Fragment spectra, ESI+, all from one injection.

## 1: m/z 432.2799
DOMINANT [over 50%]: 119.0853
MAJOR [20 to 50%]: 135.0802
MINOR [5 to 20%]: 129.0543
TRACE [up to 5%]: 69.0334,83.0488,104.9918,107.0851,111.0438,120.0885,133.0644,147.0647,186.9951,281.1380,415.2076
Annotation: Likely Nonaethylene glycol, OCCOCCOCCOCCOCCOCCOCCOCCOCCO (C18H38O10, [M+NH4]+). This scan alone may not settle the call. Confidence 0.85. The spectrum may be mixed. RT 0.7 min. CE 30.
Possible structures for C18H38O10 [M+NH4]+ (probability): Nonaethylene glycol, OCCOCCOCCOCCOCCOCCOCCOCCOCCO, p=85%; not listed, p=15%

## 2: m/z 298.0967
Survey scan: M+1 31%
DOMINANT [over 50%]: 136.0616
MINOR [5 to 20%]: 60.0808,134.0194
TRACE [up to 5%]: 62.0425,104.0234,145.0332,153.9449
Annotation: Fragments with one fitting formula: 136.0616 C5H6N5+, 60.0808 C3H10N+. Possible markers: 136.0616 (protonated adenine). Formula: undetermined. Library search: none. RT 0.7 min. CE 30.

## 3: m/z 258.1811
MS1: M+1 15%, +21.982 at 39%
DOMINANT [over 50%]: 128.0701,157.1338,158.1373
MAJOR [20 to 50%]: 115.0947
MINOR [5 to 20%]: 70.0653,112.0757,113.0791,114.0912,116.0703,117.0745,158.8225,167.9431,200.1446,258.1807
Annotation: Best ion formula, uncertain: C12H24N3O3+. This scan alone may not settle the call. RT 0.7 min. CE 30.

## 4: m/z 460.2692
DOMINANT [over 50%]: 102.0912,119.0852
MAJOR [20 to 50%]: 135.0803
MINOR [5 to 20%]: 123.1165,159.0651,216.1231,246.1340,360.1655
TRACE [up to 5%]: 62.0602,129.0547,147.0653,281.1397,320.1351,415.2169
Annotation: Fragments with one fitting formula: 159.0651 C7H11O4+, 135.0803 C9H11O+, 123.1165 C9H15+, 119.0852 C9H11+, 102.0912 C5H12NO+. Candidate ion formulas, none certain: C26H38NO6+ (79% of fragment height). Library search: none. The spectrum may be mixed. RT 0.8 min. CE 30.

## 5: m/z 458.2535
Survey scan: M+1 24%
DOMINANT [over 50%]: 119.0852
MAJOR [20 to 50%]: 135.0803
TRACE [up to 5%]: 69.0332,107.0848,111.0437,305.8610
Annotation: Fragments with one fitting formula: 135.0803 C9H11O+, 119.0852 C9H11+. Candidate ion formulas, none certain: C26H36NO6+ (86% of fragment height). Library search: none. RT 0.8 min. CE 30.

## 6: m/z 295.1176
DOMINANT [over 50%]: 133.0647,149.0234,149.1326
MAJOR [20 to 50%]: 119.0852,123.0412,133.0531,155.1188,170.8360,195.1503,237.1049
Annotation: Precursor loses C6H10O5 to 133.0647. Best ion formula, uncertain: C15H19O6+. This scan alone may not settle the call. Confidence 0.88. The spectrum may be mixed. RT 0.8 min. CE 30.

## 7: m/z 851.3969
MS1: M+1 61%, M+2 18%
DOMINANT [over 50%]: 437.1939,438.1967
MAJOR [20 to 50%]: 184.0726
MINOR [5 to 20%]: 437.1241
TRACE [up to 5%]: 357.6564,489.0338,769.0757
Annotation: Best ion formula, uncertain: C48H60NaO12+. Confidence 0.73. RT 0.8 min. CE 30.

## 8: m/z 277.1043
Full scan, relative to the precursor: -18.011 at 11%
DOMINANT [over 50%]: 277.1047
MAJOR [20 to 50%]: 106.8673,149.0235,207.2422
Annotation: Best ion formula, uncertain: C13H18NaO5+. Another ion of the same compound would help confirm this. RT 0.8 min. CE 30.

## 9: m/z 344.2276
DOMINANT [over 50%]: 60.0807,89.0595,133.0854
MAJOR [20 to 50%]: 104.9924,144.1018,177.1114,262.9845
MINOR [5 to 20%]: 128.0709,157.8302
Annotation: Fragments: 177.1114 C8H17O4+, 133.0854 C6H13O3+, 89.0595 C4H9O2+. Best ion formula, uncertain: C14H34NO8+. Confidence 0.78. The spectrum may be mixed. RT 0.8 min. CE 30.

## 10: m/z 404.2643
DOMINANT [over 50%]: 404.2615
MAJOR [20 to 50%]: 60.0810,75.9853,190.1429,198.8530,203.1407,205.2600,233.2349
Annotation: Best ion formula, uncertain: C20H38NO7+. This scan alone may not settle the call. RT 0.8 min. CE 30.

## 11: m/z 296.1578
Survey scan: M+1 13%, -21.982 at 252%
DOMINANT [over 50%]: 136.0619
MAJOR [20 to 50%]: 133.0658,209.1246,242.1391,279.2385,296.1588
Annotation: Best ion formula, uncertain: C12H23N3NaO4+. Another ion of the same compound would help confirm this. Confidence 0.79. RT 0.8 min. CE 30.

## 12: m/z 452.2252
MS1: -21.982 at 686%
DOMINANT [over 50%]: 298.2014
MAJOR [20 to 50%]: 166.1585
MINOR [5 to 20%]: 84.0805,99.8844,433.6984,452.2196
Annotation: Likely formula C21H35NO8 ([M+Na]+, ion C21H35NNaO8+). This scan alone may not settle the call. Confidence 0.73. RT 0.8 min. CE 30.
Possible structures for C21H35NO8 [M+Na]+ (probability): COC(=O)CCC(=O)OCCN1C(C)(C)CC(OC(=O)CCC(=O)OC)CC1(C)C, p=37%; not listed, p=63%

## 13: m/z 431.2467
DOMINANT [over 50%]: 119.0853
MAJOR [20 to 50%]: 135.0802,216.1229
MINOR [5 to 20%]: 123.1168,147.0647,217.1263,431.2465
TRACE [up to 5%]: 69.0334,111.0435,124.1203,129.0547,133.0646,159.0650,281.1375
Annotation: Likely COC(=O)CCC(=O)OCCN1C(C)(C)CC(OC(=O)CCC(=O)OC)CC1(C)C (C21H35NO8, [M+H]+). What was isolated is the M+1 isotope of that ion. Confidence 0.73. RT 0.8 min. CE 30.

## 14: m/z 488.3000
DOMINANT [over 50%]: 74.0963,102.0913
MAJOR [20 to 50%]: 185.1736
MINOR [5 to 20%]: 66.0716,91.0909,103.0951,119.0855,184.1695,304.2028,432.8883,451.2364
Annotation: Best ion formula, uncertain: C28H42NO6+. This scan alone may not settle the call. Confidence 0.83. RT 0.8 min. CE 30.

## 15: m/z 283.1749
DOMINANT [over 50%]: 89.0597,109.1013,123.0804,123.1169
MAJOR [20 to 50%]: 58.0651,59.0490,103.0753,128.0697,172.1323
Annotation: Fragment formulas: 123.1169 C9H15+, 123.0804 C8H11O+, 109.1013 C8H13+, 89.0597 C4H9O2+. Best ion formula, uncertain: C12H27O7+. Confidence 0.82. The spectrum may be mixed. RT 0.8 min. CE 30.
Possible structures for C12H26O7 [M+H]+ (probability): Hexaethylene glycol, OCCOCCOCCOCCOCCOCCO, p=29%; COC(COCCOCCOCC(OC)OC)OC, p=4%; COCC(OC)OCCOCCOC(COC)OC, p=3%; not listed, p=64%

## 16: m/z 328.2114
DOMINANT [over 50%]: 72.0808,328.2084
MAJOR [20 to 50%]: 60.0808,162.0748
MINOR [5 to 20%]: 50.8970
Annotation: Best ion formula, uncertain: C17H30NO5+. This scan alone may not settle the call. Confidence 0.87. The spectrum may be mixed. RT 0.8 min. CE 30.

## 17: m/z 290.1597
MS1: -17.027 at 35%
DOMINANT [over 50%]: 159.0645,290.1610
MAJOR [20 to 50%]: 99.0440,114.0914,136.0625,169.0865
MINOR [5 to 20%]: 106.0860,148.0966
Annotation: Best ion formula, uncertain: C13H24NO6+. Confidence 0.60. RT 0.8 min. CE 30.

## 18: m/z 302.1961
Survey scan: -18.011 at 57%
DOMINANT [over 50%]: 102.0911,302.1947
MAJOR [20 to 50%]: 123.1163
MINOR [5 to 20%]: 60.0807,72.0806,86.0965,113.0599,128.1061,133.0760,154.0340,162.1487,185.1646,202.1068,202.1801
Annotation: Assigned ions: 202.1801 C11H24NO2+, 162.1487 C8H20NO2+, 123.1163 C9H15+, 102.0911 C5H12NO+, 86.0965 C5H12N+, 60.0807 C3H10N+. Likely formula C15H27NO5 ([M+H]+, ion C15H28NO5+). Confidence 0.89. RT 0.8 min. CE 30.
Possible structures for C15H27NO5 [M+H]+ (probability): CC1(C)CC(OC(=O)CCC(=O)O)CC(C)(C)N1CCO, p=49%; CCON1C(C)(C)CC(OC(=O)CCC(=O)O)CC1(C)C, p=10%; CC(O)N1C(C)(C)CC(OC(=O)CCC(=O)O)CC1(C)C, p=5%; not listed, p=36%

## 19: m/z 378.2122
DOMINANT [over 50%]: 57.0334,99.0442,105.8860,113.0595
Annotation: Best ion formula, uncertain: C17H32NO8+. Confidence 0.81. RT 0.8 min. CE 30.

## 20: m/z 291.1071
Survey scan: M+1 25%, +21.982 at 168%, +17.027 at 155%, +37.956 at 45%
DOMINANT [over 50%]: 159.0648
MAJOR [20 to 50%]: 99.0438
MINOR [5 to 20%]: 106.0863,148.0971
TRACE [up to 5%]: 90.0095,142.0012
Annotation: Precursor loses C5H8O4 to 159.0648. The ion is C12H19O8+. This scan alone may not settle the call. Confidence 0.93. RT 0.8 min. CE 30.

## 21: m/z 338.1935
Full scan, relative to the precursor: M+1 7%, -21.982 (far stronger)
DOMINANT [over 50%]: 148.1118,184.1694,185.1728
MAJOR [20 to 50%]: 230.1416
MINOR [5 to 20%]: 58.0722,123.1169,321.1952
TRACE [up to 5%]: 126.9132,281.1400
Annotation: The ion is C16H29NNaO5+. Another ion of the same compound would help confirm this. Much of the strong signal is not assigned to this ion. RT 0.8 min. CE 30.

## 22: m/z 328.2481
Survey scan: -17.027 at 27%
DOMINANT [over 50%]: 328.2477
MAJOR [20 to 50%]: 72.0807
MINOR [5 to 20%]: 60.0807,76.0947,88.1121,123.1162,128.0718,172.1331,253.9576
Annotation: Best ion formula, uncertain: C18H34NO4+. Confidence 0.65. RT 0.8 min. CE 30.

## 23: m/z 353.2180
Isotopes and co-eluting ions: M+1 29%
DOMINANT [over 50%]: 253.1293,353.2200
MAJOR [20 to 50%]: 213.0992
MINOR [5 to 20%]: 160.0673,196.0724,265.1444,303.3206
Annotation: Candidate ion formulas, none certain: C17H29N4O4+ (77% of fragment height). If right, neutral C17H28N4O4, [M+H]+. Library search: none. RT 0.8 min. CE 30.

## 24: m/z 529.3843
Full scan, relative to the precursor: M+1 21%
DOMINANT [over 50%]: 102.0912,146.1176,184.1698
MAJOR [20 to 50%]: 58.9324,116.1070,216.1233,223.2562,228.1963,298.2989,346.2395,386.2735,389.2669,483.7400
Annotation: The ion is C28H53N2O7+. This scan alone may not settle the call. Confidence 0.95. RT 0.8 min. CE 30.

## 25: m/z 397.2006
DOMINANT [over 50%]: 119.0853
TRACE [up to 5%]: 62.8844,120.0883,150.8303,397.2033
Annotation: The ion is C24H29O5+. This scan alone may not settle the call. Confidence 0.94. RT 0.8 min. CE 30.
Possible structures for C24H30O6 [M+H-H2O]+ (probability): Dimethyldibenzylidene sorbitol, Cc1ccc(C2OC3COC(c4ccc(C)c(C)c4)OC3C(C(O)CO)O2)cc1C, p=17%; Cc1ccc(C)c(C2OC3COC(c4cc(C)ccc4C)OC3C(C(O)CO)O2)c1, p=6%; not listed, p=77%

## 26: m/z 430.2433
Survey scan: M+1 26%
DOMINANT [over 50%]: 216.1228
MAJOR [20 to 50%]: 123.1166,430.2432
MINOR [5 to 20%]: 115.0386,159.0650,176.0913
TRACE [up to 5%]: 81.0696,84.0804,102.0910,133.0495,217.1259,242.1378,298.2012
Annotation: Likely COC(=O)CCC(=O)OCCN1C(C)(C)CC(OC(=O)CCC(=O)OC)CC1(C)C (C21H35NO8, [M+H]+). Class: Carboxylic acids and derivatives. Confidence 0.78. RT 0.8 min. CE 30.
Possible structures for C21H35NO8 [M+H]+ (probability): COC(=O)CCC(=O)OCCN1C(C)(C)CC(OC(=O)CCC(=O)OC)CC1(C)C, p=78%; not listed, p=22%

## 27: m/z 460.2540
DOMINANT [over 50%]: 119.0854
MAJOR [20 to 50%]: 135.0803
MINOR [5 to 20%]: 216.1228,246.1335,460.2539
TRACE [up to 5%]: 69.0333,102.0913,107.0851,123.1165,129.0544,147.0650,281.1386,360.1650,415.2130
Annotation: Candidate ion formulas, none certain: C22H38NO9+ (93% of fragment height). Under C22H38NO9+: peaks explained: 135.0803 C9H11O+, 119.0854 C9H11+. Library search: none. The spectrum may be mixed. RT 0.8 min. CE 30.

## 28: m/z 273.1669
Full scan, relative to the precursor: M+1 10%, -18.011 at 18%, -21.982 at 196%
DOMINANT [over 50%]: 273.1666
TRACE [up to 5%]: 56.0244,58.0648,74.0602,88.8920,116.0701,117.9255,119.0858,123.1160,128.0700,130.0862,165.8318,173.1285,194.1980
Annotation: The ion is C12H26NaO5+. Another ion of the same compound would help confirm this. RT 0.8 min. CE 30.

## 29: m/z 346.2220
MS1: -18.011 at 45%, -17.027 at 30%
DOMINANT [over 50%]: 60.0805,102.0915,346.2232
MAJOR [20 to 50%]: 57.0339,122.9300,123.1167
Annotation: Best ion formula, uncertain: C17H32NO6+. This scan alone may not settle the call. Confidence 0.75. RT 0.8 min. CE 30.

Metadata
Sample origin: Caenorhabditis elegans
MS platform: Thermo Orbitrap ID-X Tribrid
Method: positive mode lipidomics, C18
Genotype: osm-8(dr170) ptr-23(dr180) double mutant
Time: day 1 adult
Material: whole worms (day 1 adults)
Medium: NGM plates with OP50, 51 mM NaCl
This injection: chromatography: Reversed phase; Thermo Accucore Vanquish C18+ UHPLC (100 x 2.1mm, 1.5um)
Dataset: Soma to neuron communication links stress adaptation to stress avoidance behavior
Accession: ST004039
